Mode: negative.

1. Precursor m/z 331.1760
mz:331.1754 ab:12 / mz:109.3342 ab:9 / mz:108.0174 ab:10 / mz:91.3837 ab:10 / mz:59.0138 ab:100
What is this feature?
Composition C16H27O7-; not identified further. This scan alone may not settle the call. Estimated probability 0.96. The spectrum may be mixed. Observed at 11.1 min. CE 30.
Annotated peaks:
- 331.1754 = precursor
- 59.0138 = C2H3O2-

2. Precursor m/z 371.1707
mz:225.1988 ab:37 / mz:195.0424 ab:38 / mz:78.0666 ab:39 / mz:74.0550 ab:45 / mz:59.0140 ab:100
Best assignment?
Tentative composition C18H27O8-. Much of the strong signal is not assigned to this ion. The spectrum may be mixed. Observed at 11.1 min. CE 30.

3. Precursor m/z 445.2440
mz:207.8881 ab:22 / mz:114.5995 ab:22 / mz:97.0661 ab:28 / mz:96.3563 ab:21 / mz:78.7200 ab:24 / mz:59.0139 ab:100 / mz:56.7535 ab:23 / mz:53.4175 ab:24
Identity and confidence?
Tentative composition C22H37O9-. This scan alone may not settle the call. Much of the strong signal is not assigned to this ion. The spectrum may be mixed. Observed at 11.1 min. CE 30.

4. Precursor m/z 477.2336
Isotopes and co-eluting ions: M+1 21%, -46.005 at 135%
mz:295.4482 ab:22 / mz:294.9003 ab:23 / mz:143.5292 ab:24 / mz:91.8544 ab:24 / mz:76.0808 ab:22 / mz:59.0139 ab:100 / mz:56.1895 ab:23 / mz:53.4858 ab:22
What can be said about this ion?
Composition C22H37O11-; not identified further. Much of the strong signal is not assigned to this ion. Observed at 11.1 min. CE 30.

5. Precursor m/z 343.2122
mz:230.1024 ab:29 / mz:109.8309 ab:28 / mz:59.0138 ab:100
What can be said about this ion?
Composition C18H31O6-; not identified further. This scan alone may not settle the call. Estimated probability 0.98. The spectrum may be mixed. Observed at 11.1 min. CE 30.
Annotated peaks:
- 59.0138 = C2H3O2-

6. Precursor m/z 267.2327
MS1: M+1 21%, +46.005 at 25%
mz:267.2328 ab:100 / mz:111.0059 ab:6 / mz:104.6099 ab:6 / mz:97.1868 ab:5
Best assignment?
Tentative composition C17H31O2-. This scan alone may not settle the call. Observed at 11.1 min. CE 30.

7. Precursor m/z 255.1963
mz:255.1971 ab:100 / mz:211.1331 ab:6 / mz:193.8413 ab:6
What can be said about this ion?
Composition C15H27O3-; not identified further. This scan alone may not settle the call. Estimated probability 0.97. The spectrum may be mixed. Observed at 11.1 min. CE 30.
Annotated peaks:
- 255.1971 = precursor
- 211.1331 = C12H19O3-

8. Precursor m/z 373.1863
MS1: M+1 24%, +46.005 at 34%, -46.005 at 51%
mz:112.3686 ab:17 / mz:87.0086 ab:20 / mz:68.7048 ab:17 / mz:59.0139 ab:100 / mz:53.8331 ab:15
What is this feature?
Composition C18H29O8-; not identified further. Estimated probability 0.99. Observed at 11.1 min. CE 30.
Annotated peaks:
- 87.0086 = C3H3O3-
- 59.0139 = C2H3O2-

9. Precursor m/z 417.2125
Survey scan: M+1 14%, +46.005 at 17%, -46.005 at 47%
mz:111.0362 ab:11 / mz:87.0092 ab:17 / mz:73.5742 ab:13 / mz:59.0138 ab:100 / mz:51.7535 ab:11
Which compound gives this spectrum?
Tentative composition C20H33O9-. Estimated probability 0.71. Observed at 11.1 min. CE 30.
Annotated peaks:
- 87.0092 = C3H3O3-
- 59.0138 = C2H3O2-

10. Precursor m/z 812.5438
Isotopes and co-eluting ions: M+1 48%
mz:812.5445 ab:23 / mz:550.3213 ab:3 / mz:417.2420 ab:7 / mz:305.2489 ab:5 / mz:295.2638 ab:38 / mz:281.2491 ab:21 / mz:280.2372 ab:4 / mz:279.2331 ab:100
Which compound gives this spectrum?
Tentative composition C44H79NO10P-. Estimated probability 0.63. Observed at 11.2 min. CE 30.
Annotated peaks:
- 812.5445 = precursor
- 417.2420 = C21H38O6P-
- 305.2489 = C20H33O2-
- 295.2638 = C19H35O2-
- 281.2491 = C18H33O2-
- 279.2331 = C18H31O2-

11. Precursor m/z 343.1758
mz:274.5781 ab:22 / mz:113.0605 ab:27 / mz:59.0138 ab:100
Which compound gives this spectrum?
Composition C17H27O7-; not identified further. Estimated probability 0.99. The spectrum may be mixed. Observed at 11.2 min. CE 30.
Annotated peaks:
- 113.0605 = C6H9O2-
- 59.0138 = C2H3O2-

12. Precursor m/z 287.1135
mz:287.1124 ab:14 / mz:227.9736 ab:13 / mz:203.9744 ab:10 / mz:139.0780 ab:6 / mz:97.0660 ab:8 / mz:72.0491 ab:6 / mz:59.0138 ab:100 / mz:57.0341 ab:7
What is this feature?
Tentative composition C13H19O7-. Estimated probability 0.56. The spectrum may be mixed. Observed at 11.2 min. CE 30.
Annotated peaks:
- 287.1124 = precursor
- 97.0660 = C6H9O-
- 59.0138 = C2H3O2-
- 57.0341 = C3H5O-

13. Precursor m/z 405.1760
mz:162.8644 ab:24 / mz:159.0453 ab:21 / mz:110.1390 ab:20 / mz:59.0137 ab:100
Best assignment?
Tentative composition C18H29O10-. Estimated probability 0.84. The spectrum may be mixed. Observed at 11.2 min. CE 30.
Annotated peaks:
- 159.0453 = C10H7O2-
- 59.0137 = C2H3O2-

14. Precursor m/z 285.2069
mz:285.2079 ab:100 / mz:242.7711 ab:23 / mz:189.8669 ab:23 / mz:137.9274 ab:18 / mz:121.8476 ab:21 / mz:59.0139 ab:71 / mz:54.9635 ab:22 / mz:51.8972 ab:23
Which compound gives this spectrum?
Tentative composition C16H29O4-. The spectrum may be mixed. Observed at 11.2 min. CE 30.

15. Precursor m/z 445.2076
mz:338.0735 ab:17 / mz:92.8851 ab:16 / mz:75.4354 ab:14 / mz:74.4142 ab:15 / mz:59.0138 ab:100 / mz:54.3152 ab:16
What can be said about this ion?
Tentative composition C21H33O10-. This scan alone may not settle the call. Estimated probability 0.80. The spectrum may be mixed. Observed at 11.2 min. CE 30.
Annotated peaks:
- 59.0138 = C2H3O2-

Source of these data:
Species: Caenorhabditis elegans
Acquired on: Thermo Orbitrap ID-X Tribrid
Method: negative mode lipidomics, C18
Medium: NGM plates with OP50, 51 mM NaCl
Genotype: wild type
Time: day 1 adult
Material: whole worms (day 1 adults)
Run details: sample source: C.Elegans tissue
Data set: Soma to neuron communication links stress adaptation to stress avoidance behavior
